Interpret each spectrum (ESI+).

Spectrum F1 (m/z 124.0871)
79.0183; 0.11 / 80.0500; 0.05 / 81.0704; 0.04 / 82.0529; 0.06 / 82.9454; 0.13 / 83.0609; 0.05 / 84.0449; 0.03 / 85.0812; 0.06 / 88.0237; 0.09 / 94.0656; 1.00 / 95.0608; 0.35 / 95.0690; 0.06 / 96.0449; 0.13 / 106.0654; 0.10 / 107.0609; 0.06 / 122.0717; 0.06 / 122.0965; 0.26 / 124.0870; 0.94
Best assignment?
The ion is C6H10N3+. Eluted at 1248 s.

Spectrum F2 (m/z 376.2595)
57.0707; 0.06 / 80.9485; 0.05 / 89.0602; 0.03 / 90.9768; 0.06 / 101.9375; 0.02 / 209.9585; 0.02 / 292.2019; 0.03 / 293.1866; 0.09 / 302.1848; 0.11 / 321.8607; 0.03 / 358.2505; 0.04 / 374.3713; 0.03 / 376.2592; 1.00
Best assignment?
Tentative composition C21H34N3O3+. This scan alone may not settle the call. Eluted at 1248 s.

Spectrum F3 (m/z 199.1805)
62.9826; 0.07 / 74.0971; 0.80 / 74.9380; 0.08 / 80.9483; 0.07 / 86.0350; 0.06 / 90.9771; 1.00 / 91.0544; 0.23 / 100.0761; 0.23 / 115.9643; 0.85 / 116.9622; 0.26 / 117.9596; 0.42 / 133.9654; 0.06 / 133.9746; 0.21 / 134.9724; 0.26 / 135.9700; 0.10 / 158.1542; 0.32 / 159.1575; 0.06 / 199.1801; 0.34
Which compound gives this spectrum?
Tentative composition C11H23N2O+. Some main peaks are unassigned, so the spectrum may be mixed. Eluted at 1248 s.

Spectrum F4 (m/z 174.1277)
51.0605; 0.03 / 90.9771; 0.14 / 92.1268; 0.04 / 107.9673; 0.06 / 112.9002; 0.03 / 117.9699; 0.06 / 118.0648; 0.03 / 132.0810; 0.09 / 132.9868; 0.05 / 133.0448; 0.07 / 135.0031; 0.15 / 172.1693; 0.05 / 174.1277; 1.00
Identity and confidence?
Tentative composition C12H16N+. This spectrum alone may not be enough to confirm it. Eluted at 1249 s.

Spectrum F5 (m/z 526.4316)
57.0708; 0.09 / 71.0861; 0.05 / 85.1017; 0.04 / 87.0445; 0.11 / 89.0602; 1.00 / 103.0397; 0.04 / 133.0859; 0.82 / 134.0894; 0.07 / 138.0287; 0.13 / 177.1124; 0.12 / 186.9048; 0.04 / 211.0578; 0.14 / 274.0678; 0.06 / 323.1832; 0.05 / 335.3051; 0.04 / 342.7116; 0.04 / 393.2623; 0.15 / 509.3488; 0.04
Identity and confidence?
Tentatively CCCCCCCCCCCCCOCCOCCOCCOCCOCCOCCOCCO or a related isomer (C27H56O8, [M+NH4]+). Confidence 0.52. Eluted at 1250 s.
Peak formulas, by exact mass: 57.0708 = C4H9+; 71.0861 = C5H11+; 85.1017 = C6H13+; 87.0445 = C4H7O2+
Possible structures for C27H56O8 [M+NH4]+ (probability): 39% CCCCCCCCCCCCCOCCOCCOCCOCCOCCOCCOCCO; 4% CC(C)CCCCCCCCCCOCCOCCOCCOCCOCCOCCOCCO; 57% none of these

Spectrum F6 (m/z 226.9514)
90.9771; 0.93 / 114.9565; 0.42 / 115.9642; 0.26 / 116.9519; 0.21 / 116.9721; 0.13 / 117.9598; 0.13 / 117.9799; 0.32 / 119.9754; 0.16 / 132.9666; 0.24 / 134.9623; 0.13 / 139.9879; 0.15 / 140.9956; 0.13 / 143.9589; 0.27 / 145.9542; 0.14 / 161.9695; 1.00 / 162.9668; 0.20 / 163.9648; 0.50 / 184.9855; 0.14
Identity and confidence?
Reads as inorganic or metal-containing ion. Confidence 0.80. Eluted at 1250 s.

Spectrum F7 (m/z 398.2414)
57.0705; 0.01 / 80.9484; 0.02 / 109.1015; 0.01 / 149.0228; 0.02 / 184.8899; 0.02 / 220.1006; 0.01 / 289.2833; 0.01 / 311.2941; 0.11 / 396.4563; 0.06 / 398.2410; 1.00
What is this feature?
By mass alone: 109.1015 C8H13+, 57.0705 C4H9+. No formula scored well. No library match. Eluted at 1251 s.

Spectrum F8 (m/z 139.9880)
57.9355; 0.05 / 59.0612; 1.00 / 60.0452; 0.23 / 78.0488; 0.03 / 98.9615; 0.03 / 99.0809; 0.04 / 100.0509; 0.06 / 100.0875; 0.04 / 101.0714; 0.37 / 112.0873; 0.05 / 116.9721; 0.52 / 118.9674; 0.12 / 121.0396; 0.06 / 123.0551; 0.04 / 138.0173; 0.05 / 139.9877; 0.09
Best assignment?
No formula scored well. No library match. Eluted at 1253 s.

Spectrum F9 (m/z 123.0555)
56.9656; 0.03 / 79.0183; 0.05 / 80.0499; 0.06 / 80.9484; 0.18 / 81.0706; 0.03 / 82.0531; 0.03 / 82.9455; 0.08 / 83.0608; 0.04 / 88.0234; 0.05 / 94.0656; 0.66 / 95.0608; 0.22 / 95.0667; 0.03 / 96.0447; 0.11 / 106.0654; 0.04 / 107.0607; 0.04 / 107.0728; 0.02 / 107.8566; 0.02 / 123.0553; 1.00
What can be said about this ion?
Tentative composition C6H7N2O+. Eluted at 1254 s.

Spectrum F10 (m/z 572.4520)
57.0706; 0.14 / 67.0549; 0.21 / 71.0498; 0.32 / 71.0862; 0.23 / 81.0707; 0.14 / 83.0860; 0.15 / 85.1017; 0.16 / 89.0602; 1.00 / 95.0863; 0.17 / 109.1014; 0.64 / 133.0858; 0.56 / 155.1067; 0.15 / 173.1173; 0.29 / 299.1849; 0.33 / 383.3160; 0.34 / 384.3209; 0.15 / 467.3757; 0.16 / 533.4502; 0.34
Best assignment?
Tentative composition C32H62NO7+. Eluted at 1255 s.
Peak formulas, by exact mass: 57.0706 = C4H9+; 67.0549 = C5H7+; 71.0498 = C4H7O+; 71.0862 = C5H11+; 81.0707 = C6H9+; 83.0860 = C6H11+; 85.1017 = C6H13+; 95.0863 = C7H11+; 109.1014 = C8H13+; 155.1067 = C9H15O2+; 173.1173 = C9H17O3+; 383.3160 = C23H43O4+ (loss of C9H19NO3); 467.3757 = C31H49NO2+•

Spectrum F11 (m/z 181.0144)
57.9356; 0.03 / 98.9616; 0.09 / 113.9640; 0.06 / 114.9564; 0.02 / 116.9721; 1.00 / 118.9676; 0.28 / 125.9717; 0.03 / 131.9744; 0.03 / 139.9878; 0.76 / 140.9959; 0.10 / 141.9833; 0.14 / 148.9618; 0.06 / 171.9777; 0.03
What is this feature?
Reads as inorganic or metal-containing ion. Confidence 0.80. Eluted at 1256 s.

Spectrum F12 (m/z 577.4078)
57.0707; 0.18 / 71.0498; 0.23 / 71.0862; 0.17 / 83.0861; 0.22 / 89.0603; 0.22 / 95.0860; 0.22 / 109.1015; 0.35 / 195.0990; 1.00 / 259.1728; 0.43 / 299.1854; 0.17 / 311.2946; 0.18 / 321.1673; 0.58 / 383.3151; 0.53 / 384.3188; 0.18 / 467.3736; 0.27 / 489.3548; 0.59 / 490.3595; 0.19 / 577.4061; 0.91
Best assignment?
Tentative composition C32H58NaO7+. Eluted at 1256 s.
Peak formulas, by exact mass: 57.0707 = C4H9+; 71.0498 = C4H7O+; 71.0862 = C5H11+; 83.0861 = C6H11+; 95.0860 = C7H11+; 109.1015 = C8H13+; 195.0990 = C9H16NaO3+; 299.1854 = C16H27O5+; 311.2946 = C20H39O2+; 321.1673 = C16H26NaO5+; 383.3151 = C21H44NaO4+ (loss of C11H14O3); 467.3736 = C28H51O5+ (loss of C4H7NaO2); 489.3548 = C28H50NaO5+ (loss of C4H8O2); 577.4061 = precursor

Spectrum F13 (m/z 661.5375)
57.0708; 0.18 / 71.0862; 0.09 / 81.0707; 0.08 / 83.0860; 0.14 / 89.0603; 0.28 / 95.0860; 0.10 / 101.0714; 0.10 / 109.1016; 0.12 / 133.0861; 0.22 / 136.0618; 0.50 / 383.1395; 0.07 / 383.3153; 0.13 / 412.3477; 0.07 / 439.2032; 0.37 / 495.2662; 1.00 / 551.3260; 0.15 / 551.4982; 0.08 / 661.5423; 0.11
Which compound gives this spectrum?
Tentative composition C39H74NaO6+. This spectrum alone may not be enough to confirm it. Some main peaks are unassigned, so the spectrum may be mixed. Eluted at 1257 s.

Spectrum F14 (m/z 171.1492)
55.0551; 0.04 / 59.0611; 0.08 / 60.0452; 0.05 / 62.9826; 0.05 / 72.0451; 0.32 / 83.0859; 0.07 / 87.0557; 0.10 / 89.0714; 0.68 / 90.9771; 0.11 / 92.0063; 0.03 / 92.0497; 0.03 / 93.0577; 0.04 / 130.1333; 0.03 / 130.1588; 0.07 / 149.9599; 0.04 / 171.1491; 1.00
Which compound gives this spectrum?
[M+H]+ of C9H18N2O; best candidate, uncertain: 3-Cyclohexyl-1,1-dimethylurea, CN(C)C(=O)NC1CCCCC1. Confidence 0.61. Eluted at 1258 s.
Peak formulas, by exact mass: 55.0551 = C4H7+ (loss of C5H12N2O); 59.0611 = C2H7N2+ (loss of C7H12O); 60.0452 = C2H6NO+ (loss of C7H13N); 72.0451 = C3H6NO+ (loss of C6H13N); 83.0859 = C6H11+ (loss of C3H8N2O); 87.0557 = C3H7N2O+ (loss of C6H12); 89.0714 = C3H9N2O+ (loss of C6H10); 92.0497 = C6H6N+ (loss of C3H13NO); 171.1491 = precursor
Possible structures for C9H18N2O [M+H]+ (probability): 61% 3-Cyclohexyl-1,1-dimethylurea, CN(C)C(=O)NC1CCCCC1; 39% none of these

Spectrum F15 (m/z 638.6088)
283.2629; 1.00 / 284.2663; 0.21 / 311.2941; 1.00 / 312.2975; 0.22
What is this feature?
Tentative composition C40H80NO4+. Eluted at 1259 s.

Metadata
Sample origin: Streptomyces nojiriensis
Mass spectrometer: Q Exactive HF
Study design: Test upload of LC-MS data from Streptomyces nojiriensis, strain JCM3382, with three runs that appear to be replicates.
Strain: JCM3382
Title: Test upload 20210730 test Data set
Accession: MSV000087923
